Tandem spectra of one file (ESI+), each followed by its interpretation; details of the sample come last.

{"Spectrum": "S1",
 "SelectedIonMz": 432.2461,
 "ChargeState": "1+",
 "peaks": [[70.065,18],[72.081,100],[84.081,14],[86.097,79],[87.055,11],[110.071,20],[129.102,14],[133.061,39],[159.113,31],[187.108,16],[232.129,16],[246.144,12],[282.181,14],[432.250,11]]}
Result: Low-mass fragments fit 159.113 C7H15N2O2+, 129.102 C6H13N2O+, 110.071 C5H8N3+, 87.055 C3H7N2O+, 86.097 C5H12N+, 84.081 C5H10N+, 72.081 C4H10N+, 70.065 C4H8N+. RT 449 s.

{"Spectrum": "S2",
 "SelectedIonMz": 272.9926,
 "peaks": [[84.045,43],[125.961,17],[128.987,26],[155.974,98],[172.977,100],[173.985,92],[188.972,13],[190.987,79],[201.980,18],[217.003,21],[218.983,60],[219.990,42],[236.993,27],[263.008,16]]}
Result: Likely inorganic or metal-containing ion. RT 181 s.

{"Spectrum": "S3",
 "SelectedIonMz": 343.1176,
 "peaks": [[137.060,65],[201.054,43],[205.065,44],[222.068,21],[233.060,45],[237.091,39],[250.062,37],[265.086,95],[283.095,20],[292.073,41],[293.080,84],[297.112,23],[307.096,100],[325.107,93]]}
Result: [M+H]+ of C19H18O6; a weak lead is Decarboxylated 8,5'-diferulic acid, COc1cc(C=Cc2cc(C=CC(=O)O)cc(OC)c2O)ccc1O or something close to it. RT 518 s.
Fragment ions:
  137.060 C8H9O2+
  201.054 C12H9O3+
  205.065 C15H9O+
  222.068 C15H10O2+•
  233.060 C16H9O2+
  237.091 C16H13O2+
  250.062 C16H10O3+•
  265.086 C17H13O3+ (C2H6O3 lost)
  283.095 C17H15O4+ (C2H4O2 lost)
  292.073 C18H12O4+•
  293.080 C18H13O4+ (CH6O2 lost)
  297.112 C18H17O4+ (CH2O2 lost)
  307.096 C19H15O4+ (2 H2O lost)
  325.107 C19H17O5+ (H2O lost)
Chance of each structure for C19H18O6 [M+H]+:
  Decarboxylated 8,5'-diferulic acid, COc1cc(C=Cc2cc(C=CC(=O)O)cc(OC)c2O)ccc1O (0.05)
  COc1cc(C=Cc2cc(O)c(OC)cc2C=CC(=O)O)ccc1O (0.05)
  something else (0.90)

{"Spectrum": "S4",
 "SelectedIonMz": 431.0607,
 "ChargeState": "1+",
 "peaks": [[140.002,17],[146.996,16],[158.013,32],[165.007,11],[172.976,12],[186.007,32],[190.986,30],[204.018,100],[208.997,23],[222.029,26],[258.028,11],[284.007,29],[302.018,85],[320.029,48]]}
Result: Mass differences fit C5H7NO3 to 302.018. Formula candidates: C12H21N2O11P2+ (100% of fragment height). If right, neutral C12H20N2O11P2, [M+H]+. If C12H21N2O11P2+: fragment formulas: 320.029 C7H16NO9P2+, 302.018 C7H14NO8P2+, 284.007 C7H12NO7P2+, 222.029 C3H14NO6P2+, 208.997 C2H11O7P2+, 204.018 C3H12NO5P2+, 190.986 C2H9O6P2+, 186.007 C3H10NO4P2+, 165.007 CH11O5P2+, 158.013 C2H10NO3P2+, 146.996 CH9O4P2+. RT 178 s.

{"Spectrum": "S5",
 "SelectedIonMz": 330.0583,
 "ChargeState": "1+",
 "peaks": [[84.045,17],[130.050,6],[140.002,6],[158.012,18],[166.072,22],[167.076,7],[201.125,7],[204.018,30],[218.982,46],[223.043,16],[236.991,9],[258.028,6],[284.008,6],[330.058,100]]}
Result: Low-mass fragments fit 166.072 C6H8N5O+, 130.050 C5H8NO3+, 84.045 C4H6NO+. RT 179 s.

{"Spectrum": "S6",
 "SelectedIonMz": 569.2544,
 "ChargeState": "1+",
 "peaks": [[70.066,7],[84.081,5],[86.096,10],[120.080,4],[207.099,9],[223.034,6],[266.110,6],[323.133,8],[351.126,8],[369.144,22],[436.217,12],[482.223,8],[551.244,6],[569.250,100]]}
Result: Mass differences fit H2O to 551.244. Low-mass fragments fit 120.080 C8H10N+, 86.096 C5H12N+, 84.081 C5H10N+, 70.066 C4H8N+. RT 506 s.

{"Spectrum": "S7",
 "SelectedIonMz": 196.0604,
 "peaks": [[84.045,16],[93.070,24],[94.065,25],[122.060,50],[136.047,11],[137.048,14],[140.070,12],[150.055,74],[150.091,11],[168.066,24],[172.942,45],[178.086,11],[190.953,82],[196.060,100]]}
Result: Composition C9H10NO4+; not identified further. RT 350 s.
Fragment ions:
  84.045 C4H6NO+
  93.070 C7H9+
  94.065 C6H8N+
  122.060 C7H8NO+ (C2H2O3 lost)
  137.048 C7H7NO2+•
  140.070 C7H10NO2+ (C2O2 lost)
  150.055 C8H8NO2+ (CH2O2 lost)
  168.066 C8H10NO3+ (CO lost)
  196.060 C9H10NO4+ precursor

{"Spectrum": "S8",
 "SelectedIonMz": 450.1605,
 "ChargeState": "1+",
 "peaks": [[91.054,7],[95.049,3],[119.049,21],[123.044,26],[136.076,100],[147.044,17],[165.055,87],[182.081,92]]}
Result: Formula candidates: C18H28NO12+ (96% of fragment height). If right, neutral C18H24O12, [M+NH4]+. If C18H28NO12+: fragments: 182.081 C9H12NO3+, 165.055 C9H9O3+, 147.044 C9H7O2+, 123.044 C7H7O2+, 119.049 C8H7O+, 91.054 C7H7+. RT 123 s.

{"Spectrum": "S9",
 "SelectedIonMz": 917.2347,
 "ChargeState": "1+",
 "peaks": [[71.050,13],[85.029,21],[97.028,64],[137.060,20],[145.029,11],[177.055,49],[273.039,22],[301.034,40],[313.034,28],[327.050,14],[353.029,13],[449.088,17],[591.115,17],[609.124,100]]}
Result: Best ion formula, uncertain: C42H45O23+. RT 543 s.
Fragment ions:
  71.050 C4H7O+
  85.029 C4H5O2+
  97.028 C5H5O2+
  137.060 C8H9O2+
  145.029 C9H5O2+
  177.055 C10H9O3+
  273.039 C14H9O6+
  301.034 C15H9O7+
  313.034 C16H9O7+
  327.050 C17H11O7+
  449.088 C24H17O9+
  591.115 C30H23O13+
  609.124 C30H25O14+

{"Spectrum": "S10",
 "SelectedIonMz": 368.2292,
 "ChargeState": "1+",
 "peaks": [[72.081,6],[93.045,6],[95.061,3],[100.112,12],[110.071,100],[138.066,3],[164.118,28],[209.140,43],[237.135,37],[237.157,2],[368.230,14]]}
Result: Likely formula C17H29N5O4 ([M+H]+, ion C17H30N5O4+). RT 381 s.
Fragment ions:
  72.081 C4H10N+
  93.045 C5H5N2+
  100.112 C6H14N+
  110.071 C5H8N3+
  164.118 C9H14N3+
  209.140 C10H17N4O+
  237.135 C11H17N4O2+
  368.230 C17H30N5O4+ precursor
Chance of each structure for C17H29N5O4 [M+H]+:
  CCC(C)C(NC(=O)C(NC(=O)C(N)Cc1cnc[nH]1)C(C)C)C(=O)O (0.17)
  CC(C)CC(NC(=O)C(NC(=O)C(N)Cc1cnc[nH]1)C(C)C)C(=O)O (0.06)
  something else (0.77)

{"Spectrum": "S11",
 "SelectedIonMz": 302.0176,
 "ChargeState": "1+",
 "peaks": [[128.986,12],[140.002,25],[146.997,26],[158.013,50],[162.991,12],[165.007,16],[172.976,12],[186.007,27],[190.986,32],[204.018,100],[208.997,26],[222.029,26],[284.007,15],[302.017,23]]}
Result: Likely metal adduct ion. RT 177 s.

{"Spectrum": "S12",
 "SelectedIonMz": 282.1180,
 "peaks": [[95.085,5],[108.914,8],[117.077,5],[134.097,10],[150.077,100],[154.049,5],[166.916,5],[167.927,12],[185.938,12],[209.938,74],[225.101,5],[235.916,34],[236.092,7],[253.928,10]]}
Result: Best ion formula, uncertain: C11H16N5O4+. This scan alone may not settle the call. Much of the strong signal is not assigned to this ion. RT 346 s.

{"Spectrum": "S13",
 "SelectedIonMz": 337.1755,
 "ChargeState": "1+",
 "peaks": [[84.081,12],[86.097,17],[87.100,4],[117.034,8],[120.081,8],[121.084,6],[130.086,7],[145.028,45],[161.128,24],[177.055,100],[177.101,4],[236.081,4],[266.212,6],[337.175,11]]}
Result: Likely formula C17H24N2O5 ([M+H]+, ion C17H25N2O5+). RT 486 s.
Fragment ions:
  84.081 C5H10N+
  86.097 C5H12N+
  117.034 C8H5O+
  120.081 C8H10N+
  130.086 C6H12NO2+
  145.028 C9H5O2+
  161.128 C7H17N2O2+
  177.055 C10H9O3+
  337.175 C17H25N2O5+ precursor
Chance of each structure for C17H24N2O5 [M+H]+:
  CNC(CCCCNC(=O)C=Cc1ccc(O)c(OC)c1)C(=O)O (in silico) (0.09)
  CNCCCCC(NC(=O)C=Cc1ccc(O)c(OC)c1)C(=O)O (in silico) (0.06)
  something else (0.85)

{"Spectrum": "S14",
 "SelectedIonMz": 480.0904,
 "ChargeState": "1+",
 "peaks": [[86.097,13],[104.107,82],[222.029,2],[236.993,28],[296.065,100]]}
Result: Low-mass fragments fit 104.107 C5H14NO+, 86.097 C5H12N+. RT 67 s.

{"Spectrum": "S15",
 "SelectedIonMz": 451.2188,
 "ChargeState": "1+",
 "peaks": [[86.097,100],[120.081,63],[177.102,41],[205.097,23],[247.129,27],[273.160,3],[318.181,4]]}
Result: Likely formula C21H30N4O7 ([M+H]+, ion C21H31N4O7+). Class: Polypeptides. This scan alone may not settle the call. RT 491 s.
Fragment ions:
  86.097 C5H12N+
  120.081 C8H10N+
  177.102 C10H13N2O+
  205.097 C11H13N2O2+
  247.129 C10H19N2O5+

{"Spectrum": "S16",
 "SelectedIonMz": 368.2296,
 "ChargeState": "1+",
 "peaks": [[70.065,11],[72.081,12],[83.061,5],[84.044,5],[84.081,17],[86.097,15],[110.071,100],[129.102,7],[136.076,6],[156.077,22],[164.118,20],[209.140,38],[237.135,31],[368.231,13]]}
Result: Likely formula C17H29N5O4 ([M+H]+, ion C17H30N5O4+). RT 445 s.
Fragment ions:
  70.065 C4H8N+
  72.081 C4H10N+
  83.061 C4H7N2+
  84.044 C4H6NO+
  84.081 C5H10N+
  86.097 C5H12N+
  110.071 C5H8N3+
  129.102 C6H13N2O+
  136.076 C8H10NO+
  156.077 C6H10N3O2+
  164.118 C9H14N3+
  209.140 C10H17N4O+
  237.135 C11H17N4O2+
  368.231 C17H30N5O4+ precursor
Chance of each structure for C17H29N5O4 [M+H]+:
  CCC(C)C(NC(=O)C(NC(=O)C(N)Cc1cnc[nH]1)C(C)C)C(=O)O (0.17)
  CC(C)CC(NC(=O)C(NC(=O)C(N)Cc1cnc[nH]1)C(C)C)C(=O)O (0.06)
  something else (0.77)

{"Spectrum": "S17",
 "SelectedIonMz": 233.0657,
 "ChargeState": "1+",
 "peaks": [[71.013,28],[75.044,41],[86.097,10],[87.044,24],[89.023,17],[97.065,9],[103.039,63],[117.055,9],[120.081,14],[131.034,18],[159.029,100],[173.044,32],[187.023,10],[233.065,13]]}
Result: Mass differences fit C2H4O2 to 173.044, C6H10O5 to 71.013. Low-mass fragments fit 117.055 C5H9O3+, 103.039 C4H7O3+, 97.065 C6H9O+, 89.023 C3H5O3+, 87.044 C4H7O2+, 75.044 C3H7O2+, 71.013 C3H3O2+. RT 483 s.

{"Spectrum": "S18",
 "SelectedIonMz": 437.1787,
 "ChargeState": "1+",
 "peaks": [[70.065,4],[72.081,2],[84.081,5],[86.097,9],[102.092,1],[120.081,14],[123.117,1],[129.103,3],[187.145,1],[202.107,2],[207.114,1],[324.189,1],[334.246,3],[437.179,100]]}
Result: Low-mass fragments fit 129.103 C6H13N2O+, 123.117 C9H15+, 120.081 C8H10N+, 102.092 C5H12NO+, 86.097 C5H12N+, 84.081 C5H10N+, 72.081 C4H10N+, 70.065 C4H8N+. RT 488 s.

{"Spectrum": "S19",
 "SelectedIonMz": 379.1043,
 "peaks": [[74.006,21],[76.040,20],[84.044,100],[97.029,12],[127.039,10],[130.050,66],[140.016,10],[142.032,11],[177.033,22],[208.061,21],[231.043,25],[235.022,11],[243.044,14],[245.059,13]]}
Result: Low-mass fragments fit 130.050 C5H8NO3+, 127.039 C6H7O3+, 97.029 C5H5O2+, 84.044 C4H6NO+, 76.040 C2H6NO2+. RT 303 s.

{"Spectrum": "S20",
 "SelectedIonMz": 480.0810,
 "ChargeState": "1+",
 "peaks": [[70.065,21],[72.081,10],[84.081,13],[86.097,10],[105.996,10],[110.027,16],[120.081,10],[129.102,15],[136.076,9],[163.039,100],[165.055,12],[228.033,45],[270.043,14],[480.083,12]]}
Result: Low-mass fragments fit 136.076 C8H10NO+, 129.102 C6H13N2O+, 120.081 C8H10N+, 86.097 C5H12N+, 84.081 C5H10N+, 72.081 C4H10N+, 70.065 C4H8N+. RT 450 s.

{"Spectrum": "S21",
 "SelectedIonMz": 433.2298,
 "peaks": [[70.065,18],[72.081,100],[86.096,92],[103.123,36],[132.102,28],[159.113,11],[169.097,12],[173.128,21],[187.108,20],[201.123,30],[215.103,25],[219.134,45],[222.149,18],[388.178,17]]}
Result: Low-mass fragments fit 159.113 C7H15N2O2+, 132.102 C6H14NO2+, 103.123 C5H15N2+, 86.096 C5H12N+, 72.081 C4H10N+, 70.065 C4H8N+. Formula candidates: C18H33N4O8+ (89% of fragment height). RT 462 s.

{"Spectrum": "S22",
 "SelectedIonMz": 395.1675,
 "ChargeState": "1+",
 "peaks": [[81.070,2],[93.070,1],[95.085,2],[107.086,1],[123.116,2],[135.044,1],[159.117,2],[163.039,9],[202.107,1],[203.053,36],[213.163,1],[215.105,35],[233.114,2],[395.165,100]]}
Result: Mass differences fit C6H12O6 to 215.105. Low-mass fragments fit 159.117 C12H15+, 123.116 C9H15+, 95.085 C7H11+, 81.070 C6H9+. Formula candidates: C18H28NaO8+ (91% of fragment height). RT 530 s.

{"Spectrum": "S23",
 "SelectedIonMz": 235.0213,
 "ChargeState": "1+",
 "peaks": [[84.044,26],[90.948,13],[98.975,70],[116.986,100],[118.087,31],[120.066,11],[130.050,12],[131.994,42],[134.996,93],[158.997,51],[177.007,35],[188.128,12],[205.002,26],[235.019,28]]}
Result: Best ion formula, uncertain: C9H8NaO6+. Another ion of the same compound would help confirm this. Much of the strong signal is not assigned to this ion. RT 89 s.

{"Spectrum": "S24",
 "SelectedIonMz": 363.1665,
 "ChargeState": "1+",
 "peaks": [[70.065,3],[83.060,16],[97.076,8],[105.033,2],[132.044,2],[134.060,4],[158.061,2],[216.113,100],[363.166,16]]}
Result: Likely formula C17H22N4O5 ([M+H]+, ion C17H23N4O5+). Class: Carboxylic acids and derivatives. RT 436 s.
Fragment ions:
  83.060 C4H7N2+
  97.076 C5H9N2+
  134.060 C8H8NO+
  216.113 C12H14N3O+
  363.166 C17H23N4O5+ precursor

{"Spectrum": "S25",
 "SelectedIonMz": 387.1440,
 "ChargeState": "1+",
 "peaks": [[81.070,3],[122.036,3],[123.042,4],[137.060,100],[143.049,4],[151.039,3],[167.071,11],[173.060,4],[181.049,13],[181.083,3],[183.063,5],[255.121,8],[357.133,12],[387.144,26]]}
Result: Likely formula C21H22O7 ([M+H]+, ion C21H23O7+). RT 548 s.
Fragment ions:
  137.060 C8H9O2+
  167.071 C9H11O3+
  181.049 C9H9O4+
  357.133 C20H21O6+ (CH2O lost)
  387.144 C21H23O7+ precursor

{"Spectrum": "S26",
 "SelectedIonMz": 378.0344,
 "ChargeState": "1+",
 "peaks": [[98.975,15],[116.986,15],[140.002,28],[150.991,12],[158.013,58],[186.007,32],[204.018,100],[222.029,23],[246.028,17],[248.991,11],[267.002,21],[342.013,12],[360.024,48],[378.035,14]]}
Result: Mass differences fit H2O to 360.024, 2 H2O to 342.013, C5H7NO3 to 248.991. Formula candidates: C14H14NNaO8P+ (95% of fragment height). RT 184 s.

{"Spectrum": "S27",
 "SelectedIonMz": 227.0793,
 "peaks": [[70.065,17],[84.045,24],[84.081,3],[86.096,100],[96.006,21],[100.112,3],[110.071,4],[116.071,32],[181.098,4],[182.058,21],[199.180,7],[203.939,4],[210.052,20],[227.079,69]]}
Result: Composition C11H12N2NaO2+; not identified further. Class: Indoles and derivatives. RT 456 s.
Fragment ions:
  70.065 C4H8N+
  84.045 C4H6NO+
  96.006 C2H3NNaO2+
  116.071 C5H10NO2+
  182.058 C10H9NNaO+ (CH3NO lost)
  210.052 C11H9NNaO2+ (NH3 lost)
  227.079 C11H12N2NaO2+ precursor

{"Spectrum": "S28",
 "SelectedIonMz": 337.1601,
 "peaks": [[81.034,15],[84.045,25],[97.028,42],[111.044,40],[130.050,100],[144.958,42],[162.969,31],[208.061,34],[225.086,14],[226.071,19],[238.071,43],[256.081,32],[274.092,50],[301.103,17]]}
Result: Best ion formula, uncertain: C13H25N2O8+. Another ion of the same compound would help confirm this. RT 191 s.
Fragment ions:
  81.034 C5H5O+
  84.045 C4H6NO+
  97.028 C5H5O2+
  111.044 C6H7O2+
  130.050 C5H8NO3+
  208.061 C10H10NO4+
  225.086 C10H13N2O4+
  226.071 C10H12NO5+
  238.071 C11H12NO5+ (C2H13NO3 lost)
  256.081 C11H14NO6+ (C2H11NO2 lost)
  274.092 C11H16NO7+ (C2H9NO lost)

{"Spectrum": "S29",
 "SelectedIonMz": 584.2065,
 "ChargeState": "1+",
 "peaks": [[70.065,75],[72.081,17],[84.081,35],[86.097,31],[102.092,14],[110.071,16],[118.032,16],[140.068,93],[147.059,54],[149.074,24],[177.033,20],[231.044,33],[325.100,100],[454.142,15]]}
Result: Best ion formula, uncertain: C21H38N5O10S2+. RT 475 s.
Fragment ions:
  70.065 C4H8N+
  72.081 C4H10N+
  84.081 C5H10N+
  86.097 C5H12N+
  102.092 C5H12NO+
  110.071 C5H8N3+
  118.032 C4H8NOS+
  147.059 C5H11N2OS+
  149.074 C5H13N2OS+
  454.142 C15H28N5O7S2+
Chance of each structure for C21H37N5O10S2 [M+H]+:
  CC(C)(CO)C(O)C(=O)NCCC(=O)NCCSSCC(NC(=O)CCC(N)C(=O)O)C(=O)NCC(=O)O (in silico) (0.20)
  something else (0.80)

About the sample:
Organism or sample type: Solanum lycopersicum
MS platform: Q Exactive
Preparation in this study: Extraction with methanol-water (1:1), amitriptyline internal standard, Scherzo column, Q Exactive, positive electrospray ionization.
Sample metadata: material: Stem; extract: methanol-water (1:1); method: Scherzo column, positive ESI, Q Exactive
Data set: Tomato Endophyte Positive Mode
Keywords: Tomato, Endophyte
Repository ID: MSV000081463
